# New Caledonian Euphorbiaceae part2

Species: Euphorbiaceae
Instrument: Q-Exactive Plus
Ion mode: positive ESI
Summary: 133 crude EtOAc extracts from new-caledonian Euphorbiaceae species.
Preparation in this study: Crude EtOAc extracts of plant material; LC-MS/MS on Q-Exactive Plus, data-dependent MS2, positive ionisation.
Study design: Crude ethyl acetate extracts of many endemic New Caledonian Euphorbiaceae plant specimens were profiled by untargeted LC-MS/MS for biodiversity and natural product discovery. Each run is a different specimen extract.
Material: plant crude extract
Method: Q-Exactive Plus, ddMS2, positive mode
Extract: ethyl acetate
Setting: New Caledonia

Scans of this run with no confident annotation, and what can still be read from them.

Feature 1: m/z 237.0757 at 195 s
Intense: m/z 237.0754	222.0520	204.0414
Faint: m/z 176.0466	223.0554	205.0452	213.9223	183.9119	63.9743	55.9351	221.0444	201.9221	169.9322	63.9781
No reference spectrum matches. No confident formula.

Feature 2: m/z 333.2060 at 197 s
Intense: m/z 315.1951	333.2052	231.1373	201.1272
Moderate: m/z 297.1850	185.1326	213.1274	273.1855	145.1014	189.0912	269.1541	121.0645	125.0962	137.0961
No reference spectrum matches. No confident formula. Fragments with one fitting formula: 145.1014 C11H13+, 125.0962 C8H13O+.

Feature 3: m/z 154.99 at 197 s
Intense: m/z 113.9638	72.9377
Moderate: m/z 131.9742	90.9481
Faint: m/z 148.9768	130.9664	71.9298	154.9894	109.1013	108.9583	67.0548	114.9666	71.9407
Likely inorganic or metal-containing ion.

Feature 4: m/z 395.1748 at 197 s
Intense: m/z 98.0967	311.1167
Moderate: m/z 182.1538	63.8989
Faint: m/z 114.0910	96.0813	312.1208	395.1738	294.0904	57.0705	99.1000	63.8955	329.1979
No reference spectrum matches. No confident formula. Fragments with one fitting formula: 98.0967 C6H12N+.

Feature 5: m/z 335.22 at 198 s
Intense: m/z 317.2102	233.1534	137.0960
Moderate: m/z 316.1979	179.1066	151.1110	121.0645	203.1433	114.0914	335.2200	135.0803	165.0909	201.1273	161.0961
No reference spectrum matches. No confident formula. Fragments with one fitting formula: 114.0914 C6H12NO+.

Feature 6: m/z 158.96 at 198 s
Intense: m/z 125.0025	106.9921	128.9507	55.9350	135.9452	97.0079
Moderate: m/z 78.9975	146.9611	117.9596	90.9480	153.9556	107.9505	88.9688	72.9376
Likely inorganic or metal-containing ion.

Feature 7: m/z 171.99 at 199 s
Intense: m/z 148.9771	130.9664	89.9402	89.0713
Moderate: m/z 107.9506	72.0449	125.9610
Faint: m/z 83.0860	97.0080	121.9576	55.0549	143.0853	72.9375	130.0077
Likely inorganic or metal-containing ion.

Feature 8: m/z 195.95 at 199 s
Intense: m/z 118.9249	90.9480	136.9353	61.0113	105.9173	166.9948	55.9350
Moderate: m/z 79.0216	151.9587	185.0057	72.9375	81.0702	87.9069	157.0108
Reads as iron adduct ion (FeC4H4N4S+). This scan alone may not settle the call.

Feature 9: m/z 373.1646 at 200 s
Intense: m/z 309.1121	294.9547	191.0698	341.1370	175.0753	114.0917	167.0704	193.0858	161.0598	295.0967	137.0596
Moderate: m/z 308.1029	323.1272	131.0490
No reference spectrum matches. No confident formula. Fragments with one fitting formula: 114.0917 C6H12NO+.

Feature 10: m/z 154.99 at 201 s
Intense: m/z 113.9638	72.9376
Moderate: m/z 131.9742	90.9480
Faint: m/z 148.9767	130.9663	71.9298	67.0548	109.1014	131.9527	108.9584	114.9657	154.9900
Likely inorganic or metal-containing ion.

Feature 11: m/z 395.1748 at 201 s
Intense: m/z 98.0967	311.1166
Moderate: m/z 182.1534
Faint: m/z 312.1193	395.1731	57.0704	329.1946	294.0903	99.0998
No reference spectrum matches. No confident formula. Fragments with one fitting formula: 98.0967 C6H12N+.

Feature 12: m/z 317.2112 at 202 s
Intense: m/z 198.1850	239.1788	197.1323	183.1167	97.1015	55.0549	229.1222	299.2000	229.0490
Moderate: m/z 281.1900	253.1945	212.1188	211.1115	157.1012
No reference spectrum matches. No confident formula. Fragments with one fitting formula: 157.1012 C12H13+, 97.1015 C7H13+, 55.0549 C4H7+.

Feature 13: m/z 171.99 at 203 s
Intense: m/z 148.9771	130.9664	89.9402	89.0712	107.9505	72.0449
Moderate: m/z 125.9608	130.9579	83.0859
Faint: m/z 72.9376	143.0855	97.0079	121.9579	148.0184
Likely inorganic or metal-containing ion.

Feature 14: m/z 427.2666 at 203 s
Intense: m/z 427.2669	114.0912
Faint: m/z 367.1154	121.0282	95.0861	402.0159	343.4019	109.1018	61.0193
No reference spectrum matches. No confident formula. Fragments with one fitting formula: 109.1018 C8H13+, 95.0861 C7H11+.

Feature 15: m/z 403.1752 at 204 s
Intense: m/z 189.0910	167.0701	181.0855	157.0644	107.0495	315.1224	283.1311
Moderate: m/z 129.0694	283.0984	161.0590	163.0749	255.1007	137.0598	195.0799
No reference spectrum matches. No confident formula. Fragments with one fitting formula: 129.0694 C10H9+, 107.0495 C7H7O+.

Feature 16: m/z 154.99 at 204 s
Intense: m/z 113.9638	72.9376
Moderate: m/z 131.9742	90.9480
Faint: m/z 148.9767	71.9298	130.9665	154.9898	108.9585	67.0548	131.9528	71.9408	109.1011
Likely inorganic or metal-containing ion.

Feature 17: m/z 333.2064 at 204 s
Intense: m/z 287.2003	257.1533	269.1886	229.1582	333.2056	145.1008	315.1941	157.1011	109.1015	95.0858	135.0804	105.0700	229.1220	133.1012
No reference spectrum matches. No confident formula. Fragments with one fitting formula: 157.1011 C12H13+, 145.1008 C11H13+, 109.1015 C8H13+, 105.0700 C8H9+, 95.0858 C7H11+.

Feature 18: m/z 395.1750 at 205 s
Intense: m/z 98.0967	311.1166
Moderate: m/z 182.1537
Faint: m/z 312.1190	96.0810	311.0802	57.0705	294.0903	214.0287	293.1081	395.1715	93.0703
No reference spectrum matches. No confident formula. Fragments with one fitting formula: 98.0967 C6H12N+.

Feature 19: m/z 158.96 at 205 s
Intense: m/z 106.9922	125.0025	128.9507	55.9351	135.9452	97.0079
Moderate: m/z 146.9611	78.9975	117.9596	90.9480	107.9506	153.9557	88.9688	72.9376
Likely inorganic or metal-containing ion.

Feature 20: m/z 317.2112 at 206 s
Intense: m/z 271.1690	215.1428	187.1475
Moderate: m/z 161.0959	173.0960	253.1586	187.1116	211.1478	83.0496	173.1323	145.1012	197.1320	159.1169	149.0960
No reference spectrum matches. No confident formula. Fragments with one fitting formula: 173.1323 C13H17+, 159.1169 C12H15+, 145.1012 C11H13+, 83.0496 C5H7O+.

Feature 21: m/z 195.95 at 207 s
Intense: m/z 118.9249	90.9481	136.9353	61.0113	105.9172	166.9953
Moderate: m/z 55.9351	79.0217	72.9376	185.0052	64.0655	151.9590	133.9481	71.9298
Likely inorganic or metal-containing ion.

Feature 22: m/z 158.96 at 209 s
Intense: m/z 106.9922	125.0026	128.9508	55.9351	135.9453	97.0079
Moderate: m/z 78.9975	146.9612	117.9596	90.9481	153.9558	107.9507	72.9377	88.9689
Likely inorganic or metal-containing ion.

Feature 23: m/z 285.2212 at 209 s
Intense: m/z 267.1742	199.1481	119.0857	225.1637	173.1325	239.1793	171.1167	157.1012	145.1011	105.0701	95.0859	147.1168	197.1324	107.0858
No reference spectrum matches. No confident formula. Fragments with one fitting formula: 173.1325 C13H17+, 171.1167 C13H15+, 157.1012 C12H13+, 147.1168 C11H15+, 145.1011 C11H13+, 119.0857 C9H11+, 107.0858 C8H11+, 105.0701 C8H9+, 95.0859 C7H11+.

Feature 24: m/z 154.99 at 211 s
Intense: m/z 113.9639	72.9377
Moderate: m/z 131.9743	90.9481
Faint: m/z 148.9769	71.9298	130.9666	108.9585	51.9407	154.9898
Likely inorganic or metal-containing ion.

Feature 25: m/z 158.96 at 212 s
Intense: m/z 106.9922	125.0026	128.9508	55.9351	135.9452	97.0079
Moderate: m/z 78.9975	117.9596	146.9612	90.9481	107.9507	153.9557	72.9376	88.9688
Likely inorganic or metal-containing ion.

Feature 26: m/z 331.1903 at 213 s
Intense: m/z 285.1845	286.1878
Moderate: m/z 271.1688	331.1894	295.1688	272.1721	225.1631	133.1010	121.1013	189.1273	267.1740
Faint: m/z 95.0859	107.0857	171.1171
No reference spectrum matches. No confident formula. Fragments with one fitting formula: 171.1171 C13H15+, 107.0857 C8H11+, 95.0859 C7H11+.

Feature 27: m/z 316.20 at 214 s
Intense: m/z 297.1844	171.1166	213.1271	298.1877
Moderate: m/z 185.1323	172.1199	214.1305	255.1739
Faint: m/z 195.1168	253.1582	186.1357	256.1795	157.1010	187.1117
Best ion formula, uncertain: C20H27O3+. The selected precursor is its M+1 isotope peak.

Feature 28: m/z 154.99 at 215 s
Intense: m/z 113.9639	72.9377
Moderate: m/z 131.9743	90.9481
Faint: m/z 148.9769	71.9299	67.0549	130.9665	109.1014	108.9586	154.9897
Likely inorganic or metal-containing ion.

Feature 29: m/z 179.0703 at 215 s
Intense: m/z 161.0595	133.0647
Moderate: m/z 179.0703	134.9561	151.0751	150.9507
Faint: m/z 105.0701	174.9849	162.0629	157.0108	152.9668	155.9749	61.0101	119.0491
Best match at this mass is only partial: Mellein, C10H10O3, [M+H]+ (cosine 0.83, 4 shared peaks). No confident formula. Fragments with one fitting formula: 105.0701 C8H9+.
